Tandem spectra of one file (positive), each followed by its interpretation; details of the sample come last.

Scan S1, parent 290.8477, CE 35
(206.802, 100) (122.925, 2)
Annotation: Reads as inorganic or metal-containing ion. A better scan would help confirm this. Eluted at 11.2 min.

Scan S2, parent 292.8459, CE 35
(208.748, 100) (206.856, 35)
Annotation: Reads as inorganic or metal-containing ion. A better scan would help confirm this. Eluted at 11.2 min.

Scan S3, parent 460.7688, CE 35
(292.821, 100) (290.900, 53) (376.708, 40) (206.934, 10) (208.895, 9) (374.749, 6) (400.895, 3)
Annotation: Reads as inorganic or metal-containing ion. Eluted at 11.2 min.

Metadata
Listed for the study as a whole: Petroselinum crispum, blank sample
Mass spectrometer: LTQ-FT (Thermo Fisher Scientific)
Sample: organism: Petroselinum crispum; tissue: root; treatment: cultivation shelf grown, 15N labeled
Title: LC-MS analysis of parsley
